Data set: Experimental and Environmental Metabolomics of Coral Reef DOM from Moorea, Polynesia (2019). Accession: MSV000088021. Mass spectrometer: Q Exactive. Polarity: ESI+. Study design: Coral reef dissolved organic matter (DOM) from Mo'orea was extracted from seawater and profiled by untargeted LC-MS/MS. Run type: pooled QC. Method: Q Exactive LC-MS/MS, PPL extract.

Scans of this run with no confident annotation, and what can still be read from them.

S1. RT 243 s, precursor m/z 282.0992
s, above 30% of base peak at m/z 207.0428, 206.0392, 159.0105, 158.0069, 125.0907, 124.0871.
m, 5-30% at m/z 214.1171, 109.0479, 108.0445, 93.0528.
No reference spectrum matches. No confident formula. Low-mass fragments fit 124.0871 C6H10N3+, 108.0445 C6H6NO+.

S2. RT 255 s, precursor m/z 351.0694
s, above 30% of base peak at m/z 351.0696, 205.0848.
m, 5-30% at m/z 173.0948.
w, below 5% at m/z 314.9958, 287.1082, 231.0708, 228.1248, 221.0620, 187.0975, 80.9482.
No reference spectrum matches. No confident formula.

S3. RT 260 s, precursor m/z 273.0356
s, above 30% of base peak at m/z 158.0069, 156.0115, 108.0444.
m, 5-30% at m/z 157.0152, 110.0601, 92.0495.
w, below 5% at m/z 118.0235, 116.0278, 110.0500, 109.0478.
Ion C10H13N2O3S2+, likely [M+H]+ of C10H12N2O3S2; structure open. Likely class: Benzene and substituted derivatives.
Chance of each structure for C10H12N2O3S2 [M+H]+: Nc1ccc(S(=O)(=O)NC2CCSC2=O)cc1 (in silico) 0.18 | none of these 0.82
Annotated peaks: 92.0495 C6H6N+ | 108.0444 C6H6NO+ | 110.0601 C6H8NO+ | 156.0115 C6H6NO2S+

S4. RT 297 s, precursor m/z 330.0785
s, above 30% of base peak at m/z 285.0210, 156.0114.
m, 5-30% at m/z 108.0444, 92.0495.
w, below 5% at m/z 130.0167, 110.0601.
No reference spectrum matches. Candidate ion formulas, none certain: C9H20N3O6S2+ 0.46. Mass differences fit C2H7N to 285.0210. Low-mass fragments fit 108.0444 C6H6NO+, 92.0495 C6H6N+.

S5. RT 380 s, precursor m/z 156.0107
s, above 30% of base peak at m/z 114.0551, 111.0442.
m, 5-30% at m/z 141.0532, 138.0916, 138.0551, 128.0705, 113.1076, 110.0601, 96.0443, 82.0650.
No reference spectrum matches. No confident formula. Low-mass fragments fit 96.0443 C5H6NO+.

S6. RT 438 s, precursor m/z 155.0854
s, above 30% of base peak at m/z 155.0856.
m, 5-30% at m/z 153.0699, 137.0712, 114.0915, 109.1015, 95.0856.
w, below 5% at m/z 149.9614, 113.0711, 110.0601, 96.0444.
Tentative composition C12H11+.

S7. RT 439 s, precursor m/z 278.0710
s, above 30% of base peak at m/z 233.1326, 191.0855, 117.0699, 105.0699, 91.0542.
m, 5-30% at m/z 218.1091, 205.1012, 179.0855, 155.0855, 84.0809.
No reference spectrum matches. No confident formula. Low-mass fragments fit 117.0699 C9H9+, 105.0699 C8H9+, 91.0542 C7H7+, 84.0809 C5H10N+. Possible markers: 91.0542 (benzyl or tropylium), 84.0809 (lysine or pipecolate immonium).

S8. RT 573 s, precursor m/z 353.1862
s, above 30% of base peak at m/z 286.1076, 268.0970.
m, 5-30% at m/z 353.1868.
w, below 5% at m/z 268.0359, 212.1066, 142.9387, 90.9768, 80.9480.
Ion C21H25N2O3+, likely [M+H]+ of C21H24N2O3; structure open. This scan alone may not settle the call.
Chance of each structure for C21H24N2O3 [M+H]+: O=C(c1cc2cc3c4c(c2oc1=O)CCCN4CCC3)N1CCCCC1 0.32 | none of these 0.68
Annotated peaks: 268.0970 C16H14NO3+ loss of C5H11N | 353.1868 C21H25N2O3+ (precursor)

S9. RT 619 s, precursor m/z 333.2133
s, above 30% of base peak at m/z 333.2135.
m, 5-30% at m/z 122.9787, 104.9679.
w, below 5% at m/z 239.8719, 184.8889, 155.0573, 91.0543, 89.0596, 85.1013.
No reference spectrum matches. No confident formula. Low-mass fragments fit 91.0543 C7H7+, 89.0596 C4H9O2+, 85.1013 C6H13+.

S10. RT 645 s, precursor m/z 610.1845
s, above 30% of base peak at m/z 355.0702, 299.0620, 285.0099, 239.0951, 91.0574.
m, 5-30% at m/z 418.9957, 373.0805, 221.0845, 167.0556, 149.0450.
Reads as siloxane background ion.

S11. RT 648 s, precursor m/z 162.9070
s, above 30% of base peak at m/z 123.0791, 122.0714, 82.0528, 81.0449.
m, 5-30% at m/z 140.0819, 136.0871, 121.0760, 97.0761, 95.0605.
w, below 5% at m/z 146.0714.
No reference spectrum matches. No confident formula.

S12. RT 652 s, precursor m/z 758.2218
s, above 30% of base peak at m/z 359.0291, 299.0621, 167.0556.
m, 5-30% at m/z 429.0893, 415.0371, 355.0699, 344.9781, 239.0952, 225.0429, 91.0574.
Reads as siloxane background ion.

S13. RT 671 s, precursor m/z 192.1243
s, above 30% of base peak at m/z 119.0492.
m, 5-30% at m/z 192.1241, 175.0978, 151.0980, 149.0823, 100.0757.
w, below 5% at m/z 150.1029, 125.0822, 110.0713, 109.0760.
Tentative composition C9H14N5+.

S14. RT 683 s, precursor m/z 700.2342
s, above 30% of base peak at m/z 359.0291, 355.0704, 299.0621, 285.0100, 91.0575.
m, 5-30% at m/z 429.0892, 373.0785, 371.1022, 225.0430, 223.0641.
Reads as siloxane background ion.

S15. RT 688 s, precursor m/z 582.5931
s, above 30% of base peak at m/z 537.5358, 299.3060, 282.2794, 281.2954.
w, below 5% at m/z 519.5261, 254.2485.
Ion C36H76N3O2+, likely [M+NH4]+ of C36H72N2O2; structure open.
Chance of each structure for C36H72N2O2 [M+NH4]+: N-[2-(hexadecanoylamino)ethyl]octadecanamide, CCCCCCCCCCCCCCCCCC(=O)NCCNC(=O)CCCCCCCCCCCCCCC 0.62 | none of these 0.38
Annotated peaks: 281.2954 C18H37N2+ | 282.2794 C18H36NO+ | 299.3060 C18H39N2O+ | 537.5358 C34H69N2O2+ loss of C2H7N

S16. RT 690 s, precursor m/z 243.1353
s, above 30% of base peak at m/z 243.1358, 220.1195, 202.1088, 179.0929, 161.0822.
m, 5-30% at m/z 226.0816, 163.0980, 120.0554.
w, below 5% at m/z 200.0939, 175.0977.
Composition C12H15N6+; not identified further. Another ion of the same compound would help confirm this.
Annotated peaks: 120.0554 C6H6N3+ | 161.0822 C8H9N4+ loss of C4H6N2 | 163.0980 C8H11N4+ loss of C4H4N2 | 175.0977 C9H11N4+ loss of C3H4N2 | 200.0939 C10H10N5+ loss of C2H5N | 202.1088 C10H12N5+ loss of C2H3N | 243.1358 C12H15N6+ (precursor)

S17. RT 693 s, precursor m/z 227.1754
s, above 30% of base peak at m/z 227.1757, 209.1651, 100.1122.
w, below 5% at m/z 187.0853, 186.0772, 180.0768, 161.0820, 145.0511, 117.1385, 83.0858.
[M+H]+ of C12H22N2O2; best candidate, uncertain: 1,8-diazacyclotetradecane-2,7-dione, O=C1CCCCC(=O)NCCCCCCN1.
Chance of each structure for C12H22N2O2 [M+H]+: 1,8-diazacyclotetradecane-2,7-dione, O=C1CCCCC(=O)NCCCCCCN1 0.63 | none of these 0.37
Annotated peaks: 83.0858 C6H11+ | 100.1122 C6H14N+ | 209.1651 C12H21N2O+ loss of H2O | 227.1757 C12H23N2O2+ (precursor)

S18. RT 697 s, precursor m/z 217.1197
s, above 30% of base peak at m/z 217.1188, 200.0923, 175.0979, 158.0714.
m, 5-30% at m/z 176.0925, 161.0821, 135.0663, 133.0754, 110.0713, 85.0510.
Tentative composition C10H13N6+.
Annotated peaks: 110.0713 C5H8N3+ | 133.0754 C8H9N2+ loss of C2H4N4 | 135.0663 C6H7N4+ loss of C4H6N2 | 158.0714 C9H8N3+ loss of CH5N3 | 161.0821 C8H9N4+ loss of C2H4N2 | 175.0979 C9H11N4+ loss of CH2N2 | 176.0925 C8H10N5+ loss of C2H3N | 200.0923 C10H10N5+ loss of NH3 | 217.1188 C10H13N6+ (precursor)

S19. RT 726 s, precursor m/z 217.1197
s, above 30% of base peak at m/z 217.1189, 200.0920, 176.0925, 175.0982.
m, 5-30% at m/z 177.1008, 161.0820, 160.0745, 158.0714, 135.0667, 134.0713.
Tentative composition C10H13N6+.
Annotated peaks: 134.0713 C7H8N3+ loss of C3H5N3 | 135.0667 C6H7N4+ loss of C4H6N2 | 158.0714 C9H8N3+ loss of CH5N3 | 160.0745 C8H8N4+• | 161.0820 C8H9N4+ loss of C2H4N2 | 175.0982 C9H11N4+ loss of CH2N2 | 176.0925 C8H10N5+ loss of C2H3N | 177.1008 C8H11N5+• | 217.1189 C10H13N6+ (precursor)

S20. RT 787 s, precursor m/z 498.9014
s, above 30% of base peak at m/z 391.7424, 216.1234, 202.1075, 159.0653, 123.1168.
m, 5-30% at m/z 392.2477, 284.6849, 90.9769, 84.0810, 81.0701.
Probably not a sample metabolite as such: salt cluster ion, C7H3O10F6Na6+. This scan alone may not settle the call.
